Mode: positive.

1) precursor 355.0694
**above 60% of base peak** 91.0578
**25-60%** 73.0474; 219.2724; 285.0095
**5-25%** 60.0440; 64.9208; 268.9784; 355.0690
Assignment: Likely siloxane background ion. RT = 0.1 min

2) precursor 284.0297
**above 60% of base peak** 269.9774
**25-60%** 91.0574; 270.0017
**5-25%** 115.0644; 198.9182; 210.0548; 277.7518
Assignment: Likely inorganic or metal-containing ion. This scan alone may not settle the call. RT = 0.1 min

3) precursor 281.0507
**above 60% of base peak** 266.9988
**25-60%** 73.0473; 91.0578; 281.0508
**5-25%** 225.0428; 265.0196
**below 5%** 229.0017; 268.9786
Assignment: Likely siloxane background ion. RT = 0.2 min

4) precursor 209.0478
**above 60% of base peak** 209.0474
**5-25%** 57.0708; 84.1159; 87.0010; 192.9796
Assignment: Likely siloxane background ion. This scan alone may not settle the call. RT = 0.2 min

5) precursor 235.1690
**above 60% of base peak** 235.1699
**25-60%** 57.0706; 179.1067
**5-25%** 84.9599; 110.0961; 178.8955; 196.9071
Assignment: [M+H]+ of C15H22O2, probably 3,5-Ditert-butyl-4-hydroxybenzaldehyde, CC(C)(C)c1cc(C=O)cc(C(C)(C)C)c1O. RT = 0.3 min.
Fragment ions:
- m/z 57.0706 C4H9+ (C11H14O2 lost)
- m/z 179.1067 C11H15O2+ (C4H8 lost)
- m/z 235.1699 C15H23O2+ (precursor)
Chance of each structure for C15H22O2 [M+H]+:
- 75% 3,5-Ditert-butyl-4-hydroxybenzaldehyde, CC(C)(C)c1cc(C=O)cc(C(C)(C)C)c1O
- 11% 3,5-Di-tert-butylsalicylaldehyde, CC(C)(C)c1cc(C=O)c(O)c(C(C)(C)C)c1
- 14% none of these

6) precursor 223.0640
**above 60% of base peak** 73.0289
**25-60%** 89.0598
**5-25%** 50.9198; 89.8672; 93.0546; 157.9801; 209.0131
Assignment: By mass alone: 93.0546 C3H9O3+, 89.0598 C4H9O2+, 73.0289 C3H5O2+. Possible markers: 89.0598 (polyethylene glycol unit). Formula: undetermined. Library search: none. RT = 0.3 min

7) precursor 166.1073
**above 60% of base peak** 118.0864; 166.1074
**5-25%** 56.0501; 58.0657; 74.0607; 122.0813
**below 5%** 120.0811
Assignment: [M+H]+ of C6H15NO4; best candidate, uncertain: 2-hydroxy-N,N-bis(2-hydroxyethyl)ethanamine oxide, [O-][N+](CCO)(CCO)CCO. Likely class: Organonitrogen compounds. RT = 0.4 min.
Fragment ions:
- m/z 56.0501 C3H6N+ (C3H10O4 lost)
- m/z 58.0657 C3H8N+ (C3H8O4 lost)
- m/z 74.0607 C3H8NO+ (C3H8O3 lost)
- m/z 118.0864 C5H12NO2+ (CH4O2 lost)
- m/z 122.0813 C4H12NO3+ (C2H4O lost)
- m/z 166.1074 C6H16NO4+ (precursor)
Chance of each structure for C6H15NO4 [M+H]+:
- 63% 2-hydroxy-N,N-bis(2-hydroxyethyl)ethanamine oxide, [O-][N+](CCO)(CCO)CCO
- 37% none of these

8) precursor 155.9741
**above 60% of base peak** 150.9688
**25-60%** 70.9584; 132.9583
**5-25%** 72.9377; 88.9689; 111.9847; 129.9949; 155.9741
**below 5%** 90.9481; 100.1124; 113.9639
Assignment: Likely inorganic or metal-containing ion. RT = 0.4 min

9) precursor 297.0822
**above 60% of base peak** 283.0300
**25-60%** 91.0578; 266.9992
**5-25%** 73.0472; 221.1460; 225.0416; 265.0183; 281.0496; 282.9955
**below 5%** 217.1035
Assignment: Reads as iron adduct ion (FeC10H25O4S+). RT = 0.4 min

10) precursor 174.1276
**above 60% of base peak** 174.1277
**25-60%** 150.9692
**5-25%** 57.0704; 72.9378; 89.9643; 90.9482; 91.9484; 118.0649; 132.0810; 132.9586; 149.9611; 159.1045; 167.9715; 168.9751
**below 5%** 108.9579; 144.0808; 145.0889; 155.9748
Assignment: Ion formula C12H16N+; adduct and structure open. RT = 0.4 min

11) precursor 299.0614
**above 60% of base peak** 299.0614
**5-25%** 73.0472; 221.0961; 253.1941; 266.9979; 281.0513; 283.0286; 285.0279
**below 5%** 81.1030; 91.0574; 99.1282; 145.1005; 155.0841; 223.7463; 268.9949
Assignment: Likely metal adduct ion. RT = 0.7 min

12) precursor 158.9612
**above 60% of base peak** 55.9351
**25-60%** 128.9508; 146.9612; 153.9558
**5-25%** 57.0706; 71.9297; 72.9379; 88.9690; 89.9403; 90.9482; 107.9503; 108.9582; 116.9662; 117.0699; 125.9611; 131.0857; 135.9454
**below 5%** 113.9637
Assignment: Likely inorganic or metal-containing ion. RT = 0.7 min

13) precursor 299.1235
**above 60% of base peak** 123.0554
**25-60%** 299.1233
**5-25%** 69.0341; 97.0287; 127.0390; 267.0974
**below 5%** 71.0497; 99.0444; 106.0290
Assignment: Likely formula C13H19N2O6 ([M]+, ion C13H19N2O6+). RT = 0.9 min.
Fragment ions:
- m/z 69.0341 C4H5O+
- m/z 71.0497 C4H7O+
- m/z 97.0287 C5H5O2+
- m/z 123.0554 C6H7N2O+ (C7H12O5 lost)
- m/z 127.0390 C6H7O3+ (C7H12N2O3 lost)
- m/z 267.0974 C12H15N2O5+ (CH4O lost)
- m/z 299.1233 C13H19N2O6+ (precursor)
Chance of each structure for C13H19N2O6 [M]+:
- 16% COC1OC(C[n+]2cccc(C(N)=O)c2)C(O)C(O)C1O (in silico)
- 4% COC1OC(CO)C(O)C(O)C1[n+]1cccc(C(N)=O)c1 (in silico)
- 80% none of these

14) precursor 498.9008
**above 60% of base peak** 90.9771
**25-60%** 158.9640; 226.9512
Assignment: Reads as salt cluster ion (C7H3O10F6Na6+). RT = 0.9 min

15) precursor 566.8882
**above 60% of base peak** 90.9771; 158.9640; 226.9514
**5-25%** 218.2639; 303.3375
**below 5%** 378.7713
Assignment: Likely inorganic or metal-containing ion. RT = 0.9 min

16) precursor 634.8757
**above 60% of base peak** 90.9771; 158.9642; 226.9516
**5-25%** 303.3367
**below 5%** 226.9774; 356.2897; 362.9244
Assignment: Likely inorganic or metal-containing ion. RT = 0.9 min

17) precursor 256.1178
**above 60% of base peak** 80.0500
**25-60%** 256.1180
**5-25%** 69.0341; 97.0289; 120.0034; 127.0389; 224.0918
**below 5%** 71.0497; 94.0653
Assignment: Ion formula probably C12H18NO5+. RT = 0.9 min.
Fragment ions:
- m/z 69.0341 C4H5O+ (C8H13NO4 lost)
- m/z 80.0500 C5H6N+ (C7H12O5 lost)
- m/z 94.0653 C6H8N+ (C6H10O5 lost)
- m/z 97.0289 C5H5O2+ (C7H13NO3 lost)
- m/z 127.0389 C6H7O3+ (C6H11NO2 lost)
- m/z 224.0918 C11H14NO4+ (CH4O lost)
- m/z 256.1180 C12H18NO5+ (precursor)
Chance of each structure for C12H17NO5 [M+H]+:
- 12% COC(=O)C(=CC=CN1CCOCC1)C(=O)OC
- 88% none of these

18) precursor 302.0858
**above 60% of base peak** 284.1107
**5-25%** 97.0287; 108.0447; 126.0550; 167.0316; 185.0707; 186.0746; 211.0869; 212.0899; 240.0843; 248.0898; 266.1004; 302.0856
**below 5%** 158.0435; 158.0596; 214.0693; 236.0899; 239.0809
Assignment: Mass differences fit C6H8O6 to 126.0550. By mass alone: 126.0550 C6H8NO2+, 108.0447 C6H6NO+, 97.0287 C5H5O2+. Formula: undetermined. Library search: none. RT = 1.0 min

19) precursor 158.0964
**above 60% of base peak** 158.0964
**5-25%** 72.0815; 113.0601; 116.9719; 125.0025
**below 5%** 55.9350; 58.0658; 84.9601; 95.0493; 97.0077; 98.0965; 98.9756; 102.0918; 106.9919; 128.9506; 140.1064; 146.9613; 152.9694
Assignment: Ion formula probably C11H12N+. The call may need more than this one scan. RT = 1.0 min

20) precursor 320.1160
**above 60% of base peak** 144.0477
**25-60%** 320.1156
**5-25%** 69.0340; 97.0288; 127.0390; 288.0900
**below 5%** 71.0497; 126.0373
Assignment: Mass differences fit CH4O to 288.0900. Candidate ion formulas, none certain: C13H22NO6S+ (score 0.90, explains 97%). Top candidate: [M+H]+ of C13H21NO6S. If C13H22NO6S+: assigned ions: 288.0900 C12H18NO5S+, 144.0477 C6H10NOS+, 127.0390 C6H7O3+, 97.0288 C5H5O2+, 69.0340 C4H5O+. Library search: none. RT = 1.0 min

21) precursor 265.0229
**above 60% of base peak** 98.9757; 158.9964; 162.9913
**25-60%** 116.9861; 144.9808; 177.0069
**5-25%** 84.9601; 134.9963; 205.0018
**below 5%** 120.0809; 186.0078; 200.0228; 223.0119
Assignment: Reads as calcium adduct ion (CaC7H13O8+). RT = 1.0 min

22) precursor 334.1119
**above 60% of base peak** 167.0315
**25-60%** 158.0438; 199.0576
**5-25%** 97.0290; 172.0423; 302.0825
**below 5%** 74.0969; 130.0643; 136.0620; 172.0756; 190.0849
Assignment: Formula: undetermined. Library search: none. RT = 1.0 min

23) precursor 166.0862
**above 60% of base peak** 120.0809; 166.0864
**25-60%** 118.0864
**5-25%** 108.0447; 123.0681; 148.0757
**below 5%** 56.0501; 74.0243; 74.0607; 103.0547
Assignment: [M+H]+ of C9H11NO2, probably Phenylalanine, NC(Cc1ccccc1)C(=O)O. RT = 1.0 min.
Fragment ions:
- m/z 108.0447 C6H6NO+ (C3H6O lost)
- m/z 120.0809 C8H10N+ phenylalanine immonium
- m/z 148.0757 C9H10NO+ (H2O lost)
- m/z 166.0864 C9H12NO2+ (precursor)
Chance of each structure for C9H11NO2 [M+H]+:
- 73% Phenylalanine, NC(Cc1ccccc1)C(=O)O
- 27% none of these

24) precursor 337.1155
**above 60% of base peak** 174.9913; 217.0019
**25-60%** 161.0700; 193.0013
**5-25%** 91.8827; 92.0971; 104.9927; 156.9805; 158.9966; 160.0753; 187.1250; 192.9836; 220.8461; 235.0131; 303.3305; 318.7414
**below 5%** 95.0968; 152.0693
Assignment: Ion formula C17H18N2NaO4+; adduct and structure open. Another ion of the same compound would help confirm this. Much of the strong signal is not assigned to this ion. RT = 1.0 min

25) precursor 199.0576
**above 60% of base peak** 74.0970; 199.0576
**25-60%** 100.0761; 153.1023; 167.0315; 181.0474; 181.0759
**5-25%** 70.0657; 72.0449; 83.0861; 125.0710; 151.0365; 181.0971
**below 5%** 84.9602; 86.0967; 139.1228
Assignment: Mass differences fit H2O to 181.0474, CH4O to 167.0315. By mass alone: 125.0710 C6H9N2O+. Formula: undetermined. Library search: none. RT = 1.0 min

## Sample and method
Source: Botrytis cinerea
Mass spectrometer: Q Exactive HF
Run details: treatment: monoculture; method: native metabolomics, Q Exactive HF
Dataset: 20220712- Native metabolomics
